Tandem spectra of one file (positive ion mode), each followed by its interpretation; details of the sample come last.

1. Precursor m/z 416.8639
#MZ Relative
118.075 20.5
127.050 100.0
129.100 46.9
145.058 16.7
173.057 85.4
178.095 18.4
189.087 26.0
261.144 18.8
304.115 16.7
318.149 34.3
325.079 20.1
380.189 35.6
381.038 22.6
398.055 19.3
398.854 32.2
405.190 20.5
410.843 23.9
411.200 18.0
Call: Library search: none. Formula: undetermined. Precursor loses H2O to 398.854. Retention 2.1 min.

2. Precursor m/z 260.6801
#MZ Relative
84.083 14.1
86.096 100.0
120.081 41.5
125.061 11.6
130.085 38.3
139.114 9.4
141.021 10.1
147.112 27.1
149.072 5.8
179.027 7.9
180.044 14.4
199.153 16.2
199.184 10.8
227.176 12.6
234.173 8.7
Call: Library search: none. Formula: undetermined. Retention 2.5 min.

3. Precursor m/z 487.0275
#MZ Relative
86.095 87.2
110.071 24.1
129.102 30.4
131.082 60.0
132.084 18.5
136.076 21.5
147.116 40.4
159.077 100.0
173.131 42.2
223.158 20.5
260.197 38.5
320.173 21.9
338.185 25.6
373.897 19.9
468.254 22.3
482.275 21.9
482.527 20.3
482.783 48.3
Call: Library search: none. Formula: undetermined. Low-mass fragments fit 86.095 C5H12N+. Retention 2.7 min.

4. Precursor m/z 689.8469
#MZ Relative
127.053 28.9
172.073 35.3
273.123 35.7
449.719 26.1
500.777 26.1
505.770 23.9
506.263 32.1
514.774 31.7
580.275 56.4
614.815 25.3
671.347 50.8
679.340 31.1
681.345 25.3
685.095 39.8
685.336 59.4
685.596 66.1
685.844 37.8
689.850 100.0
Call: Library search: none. Formula: undetermined. Precursor loses C2H5NO2 to 614.815. Retention 2.8 min.

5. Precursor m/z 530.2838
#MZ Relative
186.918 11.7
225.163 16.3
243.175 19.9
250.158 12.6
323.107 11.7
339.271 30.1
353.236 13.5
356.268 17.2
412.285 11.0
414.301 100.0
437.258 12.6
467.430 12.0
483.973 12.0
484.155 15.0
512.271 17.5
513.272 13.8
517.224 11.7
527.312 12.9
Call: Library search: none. Ranked ion formulas (unconfirmed): C30H41KN3O3+, score 0.40. Precursor loses H2O to 512.271. Retention 3.3 min.

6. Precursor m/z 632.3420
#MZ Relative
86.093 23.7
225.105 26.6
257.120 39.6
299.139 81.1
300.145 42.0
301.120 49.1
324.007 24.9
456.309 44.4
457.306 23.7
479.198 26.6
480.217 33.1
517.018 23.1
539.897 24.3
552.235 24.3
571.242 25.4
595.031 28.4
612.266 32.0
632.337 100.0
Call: Best ion formula, uncertain: C32H51NNaO10+. This ion alone may not settle the call. Retention 3.6 min.
Fragment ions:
m/z 456.309 C26H43NNaO4+
m/z 480.217 C22H35NNaO9+
m/z 632.337 precursor

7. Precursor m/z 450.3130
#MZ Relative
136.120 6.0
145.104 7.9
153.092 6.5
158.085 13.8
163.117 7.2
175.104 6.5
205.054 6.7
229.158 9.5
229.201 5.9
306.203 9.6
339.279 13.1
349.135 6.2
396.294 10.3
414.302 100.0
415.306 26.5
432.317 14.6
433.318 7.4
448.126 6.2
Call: Best ion formula, uncertain: C33H40N+. Possibly formed in the source. Some main peaks are unassigned, so the spectrum may be mixed. Retention 3.7 min.

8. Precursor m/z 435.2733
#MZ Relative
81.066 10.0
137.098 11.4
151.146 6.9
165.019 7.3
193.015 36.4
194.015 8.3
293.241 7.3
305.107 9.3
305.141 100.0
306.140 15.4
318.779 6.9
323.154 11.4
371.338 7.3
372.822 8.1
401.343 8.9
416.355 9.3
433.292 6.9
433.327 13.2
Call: Best ion formula, uncertain: C25H39O6+. Retention 5.5 min.
Structure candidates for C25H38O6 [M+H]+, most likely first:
CCCCOC(=O)c1ccc(C(=O)OCCCC)c(C(=O)OCC(CC)CCCC)c1 (0.15)
2,4-Di-(2-ethylhexyl) trimellitate, CCCCC(CC)COC(=O)c1ccc(C(=O)O)c(C(=O)OCC(CC)CCCC)c1 (0.12)
2,5-bis(2-ethylhexoxycarbonyl)benzoic acid, CCCCC(CC)COC(=O)c1ccc(C(=O)OCC(CC)CCCC)c(C(=O)O)c1 (0.08)
3,4-bis(2-ethylhexoxycarbonyl)benzoic acid, CCCCC(CC)COC(=O)c1ccc(C(=O)O)cc1C(=O)OCC(CC)CCCC (0.07)
3,4-bis(octan-3-yloxycarbonyl)benzoic acid, CCCCCC(CC)OC(=O)c1ccc(C(=O)O)cc1C(=O)OC(CC)CCCCC (0.04)
other (0.54)
Fragment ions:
m/z 137.098 C9H13O+
m/z 165.019 C8H5O4+
m/z 193.015 C9H5O5+
m/z 305.141 C17H21O5+

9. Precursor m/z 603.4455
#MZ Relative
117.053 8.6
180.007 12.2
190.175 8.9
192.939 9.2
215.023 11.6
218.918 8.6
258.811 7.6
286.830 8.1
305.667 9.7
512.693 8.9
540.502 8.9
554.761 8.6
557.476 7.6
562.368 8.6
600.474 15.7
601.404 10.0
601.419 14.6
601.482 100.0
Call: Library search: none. Formula: undetermined. Low-mass fragments fit 117.053 C5H9O3+. Retention 6.2 min.

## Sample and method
Source: Homo sapiens
Acquired on: maXis
Preparation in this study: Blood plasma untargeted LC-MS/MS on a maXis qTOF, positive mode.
Time: 300 min after dosing
Material: blood plasma
Treatment: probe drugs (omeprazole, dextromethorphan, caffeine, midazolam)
Method: LC-MS/MS positive mode maXis
Clinical group: after antibiotics
Data set: INN - Drug Metabolism Blood
